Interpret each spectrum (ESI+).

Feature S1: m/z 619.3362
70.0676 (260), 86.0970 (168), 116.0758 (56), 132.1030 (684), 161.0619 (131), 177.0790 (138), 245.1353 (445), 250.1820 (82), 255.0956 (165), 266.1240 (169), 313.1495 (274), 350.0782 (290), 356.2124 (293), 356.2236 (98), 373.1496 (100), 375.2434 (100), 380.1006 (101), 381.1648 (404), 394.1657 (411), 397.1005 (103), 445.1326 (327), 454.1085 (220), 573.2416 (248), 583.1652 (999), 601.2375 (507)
Low-mass fragments fit 132.1030 C6H14NO2+, 86.0970 C5H12N+. Often a marker: 86.0970 (leucine or isoleucine immonium); isomers are possible. It comes off at 13.4 min.

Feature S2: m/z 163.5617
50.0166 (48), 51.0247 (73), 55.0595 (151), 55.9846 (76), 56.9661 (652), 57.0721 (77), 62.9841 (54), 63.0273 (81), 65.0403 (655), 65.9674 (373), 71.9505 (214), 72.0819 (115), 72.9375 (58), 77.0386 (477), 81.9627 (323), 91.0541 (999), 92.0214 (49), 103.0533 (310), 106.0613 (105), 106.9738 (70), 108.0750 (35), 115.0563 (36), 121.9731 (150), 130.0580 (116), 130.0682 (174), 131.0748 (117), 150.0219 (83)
Unassigned. It comes off at 13.4 min.

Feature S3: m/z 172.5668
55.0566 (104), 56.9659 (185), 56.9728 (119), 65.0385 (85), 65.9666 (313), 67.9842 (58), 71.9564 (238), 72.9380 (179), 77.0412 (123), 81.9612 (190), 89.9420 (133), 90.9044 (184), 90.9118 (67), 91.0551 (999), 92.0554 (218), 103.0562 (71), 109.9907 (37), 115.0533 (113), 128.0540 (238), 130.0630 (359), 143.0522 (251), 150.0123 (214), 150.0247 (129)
Unknown. It comes off at 13.4 min.

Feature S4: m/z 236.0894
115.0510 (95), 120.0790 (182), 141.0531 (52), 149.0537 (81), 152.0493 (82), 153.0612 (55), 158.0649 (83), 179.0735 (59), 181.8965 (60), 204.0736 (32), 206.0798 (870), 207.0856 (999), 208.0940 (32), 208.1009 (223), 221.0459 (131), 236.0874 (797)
Tentative composition C15H11N2O+. What was isolated is the M+1 isotope of that ion. It comes off at 13.4 min.

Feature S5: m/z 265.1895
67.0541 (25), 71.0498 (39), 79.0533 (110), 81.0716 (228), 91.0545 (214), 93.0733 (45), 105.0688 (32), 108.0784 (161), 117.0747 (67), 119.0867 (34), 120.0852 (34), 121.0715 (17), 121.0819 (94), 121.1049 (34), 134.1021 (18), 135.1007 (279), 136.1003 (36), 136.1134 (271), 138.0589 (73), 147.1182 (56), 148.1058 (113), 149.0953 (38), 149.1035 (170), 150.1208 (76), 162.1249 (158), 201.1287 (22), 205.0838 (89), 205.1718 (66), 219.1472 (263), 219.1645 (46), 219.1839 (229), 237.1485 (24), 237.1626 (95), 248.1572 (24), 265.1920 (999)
Neutral losses: CH2O2 to 219.1839. Low-mass fragments fit 91.0545 C7H7+, 71.0498 C4H7O+, 67.0541 C5H7+. Often a marker: 91.0545 (benzyl or tropylium); isomers are possible. It comes off at 13.4 min.

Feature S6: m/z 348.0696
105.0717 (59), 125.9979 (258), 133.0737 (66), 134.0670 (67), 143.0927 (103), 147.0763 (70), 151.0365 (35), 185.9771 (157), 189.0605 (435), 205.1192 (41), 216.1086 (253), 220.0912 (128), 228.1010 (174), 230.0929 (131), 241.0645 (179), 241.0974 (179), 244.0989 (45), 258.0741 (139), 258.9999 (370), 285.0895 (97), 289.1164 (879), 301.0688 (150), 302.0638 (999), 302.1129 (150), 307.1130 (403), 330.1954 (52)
Neutral losses: CH2O2 to 302.0638. Low-mass fragments fit 147.0763 C5H11N2O3+. It comes off at 13.4 min.

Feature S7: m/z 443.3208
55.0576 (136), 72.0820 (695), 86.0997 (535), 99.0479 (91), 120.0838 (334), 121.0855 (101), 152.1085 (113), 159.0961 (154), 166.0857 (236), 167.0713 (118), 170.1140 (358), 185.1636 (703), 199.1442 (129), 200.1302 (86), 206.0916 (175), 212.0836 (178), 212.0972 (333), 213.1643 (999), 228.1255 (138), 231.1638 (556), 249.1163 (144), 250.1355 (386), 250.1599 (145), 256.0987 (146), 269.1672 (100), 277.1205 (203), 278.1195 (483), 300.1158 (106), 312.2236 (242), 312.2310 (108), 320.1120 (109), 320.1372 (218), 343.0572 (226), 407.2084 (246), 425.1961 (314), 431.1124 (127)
Tentative composition C22H43N4O5+. This scan alone may not settle the call. It comes off at 13.4 min.

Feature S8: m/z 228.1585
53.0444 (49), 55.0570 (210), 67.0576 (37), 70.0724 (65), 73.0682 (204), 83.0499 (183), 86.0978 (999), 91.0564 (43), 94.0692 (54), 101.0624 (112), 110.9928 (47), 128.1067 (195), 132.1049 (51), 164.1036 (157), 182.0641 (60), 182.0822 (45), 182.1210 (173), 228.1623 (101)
Tentative composition C12H22NO3+. The call may need more than this one scan. It comes off at 13.4 min.

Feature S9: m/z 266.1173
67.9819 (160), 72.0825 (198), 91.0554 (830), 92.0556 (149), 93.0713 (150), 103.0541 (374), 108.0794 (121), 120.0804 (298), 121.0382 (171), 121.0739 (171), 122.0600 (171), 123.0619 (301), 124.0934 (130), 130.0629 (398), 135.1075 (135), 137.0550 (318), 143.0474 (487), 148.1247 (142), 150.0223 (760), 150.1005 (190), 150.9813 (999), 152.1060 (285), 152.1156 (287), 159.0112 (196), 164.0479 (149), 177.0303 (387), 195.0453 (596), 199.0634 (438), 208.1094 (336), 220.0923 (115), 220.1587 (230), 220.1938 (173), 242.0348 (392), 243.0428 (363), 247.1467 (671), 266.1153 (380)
Low-mass fragments fit 120.0804 C8H10N+, 103.0541 C8H7+, 91.0554 C7H7+. Often a marker: 120.0804 (phenylalanine immonium), 91.0554 (benzyl or tropylium); isomers are possible. It comes off at 13.4 min.

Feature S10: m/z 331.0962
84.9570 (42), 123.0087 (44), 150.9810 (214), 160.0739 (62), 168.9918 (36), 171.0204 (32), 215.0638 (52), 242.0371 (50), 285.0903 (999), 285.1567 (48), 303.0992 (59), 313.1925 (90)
Neutral losses: CH2O2 to 285.0903. Ranked ion formulas (unconfirmed): C13H19N2O6S+ (70% of fragment height). It comes off at 13.4 min.

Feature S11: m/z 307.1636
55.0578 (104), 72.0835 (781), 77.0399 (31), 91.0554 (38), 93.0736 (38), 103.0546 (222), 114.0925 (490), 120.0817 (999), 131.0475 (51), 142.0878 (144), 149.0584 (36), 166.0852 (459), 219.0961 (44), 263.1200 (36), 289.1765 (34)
C16H23N2O4+; most likely C16H22N2O4 as [M+H]+. No structure assigned. Class: Carboxylic acids and derivatives. This scan alone may not settle the call. It comes off at 13.4 min.
Peak formulas, by exact mass: 103.0546 = C8H7+; 114.0925 = C6H12NO+; 120.0817 = C8H10N+
Ranked candidates for C16H22N2O4 [M+H]+: Acetyl-valyl-phenylalanine, CC(=O)NC(C(=O)NC(Cc1ccccc1)C(=O)O)C(C)C, p=19%; 2-[[(2S)-2-acetamidopentanoyl]amino]-3-phenylpropanoic acid, CCCC(NC(C)=O)C(=O)NC(Cc1ccccc1)C(=O)O (in silico), p=8%; other, p=73%

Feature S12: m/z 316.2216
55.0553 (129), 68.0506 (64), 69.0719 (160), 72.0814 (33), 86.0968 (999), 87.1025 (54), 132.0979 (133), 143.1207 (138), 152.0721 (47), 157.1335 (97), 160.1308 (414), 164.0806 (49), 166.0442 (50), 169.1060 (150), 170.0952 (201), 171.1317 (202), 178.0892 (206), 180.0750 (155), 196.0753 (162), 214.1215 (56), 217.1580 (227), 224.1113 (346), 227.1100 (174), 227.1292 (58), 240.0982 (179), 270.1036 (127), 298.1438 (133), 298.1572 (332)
C15H30N3O4+; most likely C15H29N3O4 as [M+H]+. No structure assigned. It comes off at 13.4 min.

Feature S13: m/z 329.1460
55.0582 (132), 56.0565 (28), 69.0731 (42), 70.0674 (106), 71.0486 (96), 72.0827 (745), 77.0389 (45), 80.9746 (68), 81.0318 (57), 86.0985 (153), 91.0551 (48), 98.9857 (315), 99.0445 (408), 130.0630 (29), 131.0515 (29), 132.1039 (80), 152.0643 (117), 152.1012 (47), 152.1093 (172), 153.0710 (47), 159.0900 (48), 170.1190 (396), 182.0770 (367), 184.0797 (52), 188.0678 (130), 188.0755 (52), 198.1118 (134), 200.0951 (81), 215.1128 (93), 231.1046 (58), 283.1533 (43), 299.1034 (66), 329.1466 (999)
The ion is C16H22N2NaO4+. Another ion of the same compound would help confirm this. It comes off at 13.4 min.

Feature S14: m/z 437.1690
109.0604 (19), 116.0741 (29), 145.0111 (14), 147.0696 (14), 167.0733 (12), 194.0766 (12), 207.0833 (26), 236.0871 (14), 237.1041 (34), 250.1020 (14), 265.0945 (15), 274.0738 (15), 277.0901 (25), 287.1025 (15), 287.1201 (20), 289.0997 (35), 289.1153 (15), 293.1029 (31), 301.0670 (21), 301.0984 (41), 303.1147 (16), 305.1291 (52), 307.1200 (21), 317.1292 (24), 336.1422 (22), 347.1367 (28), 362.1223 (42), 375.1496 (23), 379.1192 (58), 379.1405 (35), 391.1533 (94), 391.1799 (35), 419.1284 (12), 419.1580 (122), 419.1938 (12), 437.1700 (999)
Neutral losses: H2O to 419.1580, C5H8O4 to 305.1291. Ranked ion formulas (unconfirmed): C16H29N4O8S+ (90% of fragment height). It comes off at 13.4 min.

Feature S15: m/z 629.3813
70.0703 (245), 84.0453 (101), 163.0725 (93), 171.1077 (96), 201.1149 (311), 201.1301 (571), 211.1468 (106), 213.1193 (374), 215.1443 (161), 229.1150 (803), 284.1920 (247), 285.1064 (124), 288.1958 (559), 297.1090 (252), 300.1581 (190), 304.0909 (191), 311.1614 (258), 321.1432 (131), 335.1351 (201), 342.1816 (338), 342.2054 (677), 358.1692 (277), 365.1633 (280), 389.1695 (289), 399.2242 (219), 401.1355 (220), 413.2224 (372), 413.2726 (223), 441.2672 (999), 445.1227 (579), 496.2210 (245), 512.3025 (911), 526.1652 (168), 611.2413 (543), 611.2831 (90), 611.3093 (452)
Low-mass fragments fit 84.0453 C4H6NO+. It comes off at 13.4 min.

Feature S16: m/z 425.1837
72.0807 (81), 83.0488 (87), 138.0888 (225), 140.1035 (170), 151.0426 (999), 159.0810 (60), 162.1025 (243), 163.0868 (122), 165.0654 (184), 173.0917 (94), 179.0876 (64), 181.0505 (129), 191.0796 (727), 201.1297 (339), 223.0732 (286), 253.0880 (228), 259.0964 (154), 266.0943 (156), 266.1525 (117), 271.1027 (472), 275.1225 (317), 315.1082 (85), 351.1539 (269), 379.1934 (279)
Low-mass fragments fit 173.0917 C7H13N2O3+, 72.0807 C4H10N+. It comes off at 13.4 min.

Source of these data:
Source given for the study: vinegar
Acquired on: Agilent 5977B,  TripleTOF5600
Sample: material: commercial vinegar
Title: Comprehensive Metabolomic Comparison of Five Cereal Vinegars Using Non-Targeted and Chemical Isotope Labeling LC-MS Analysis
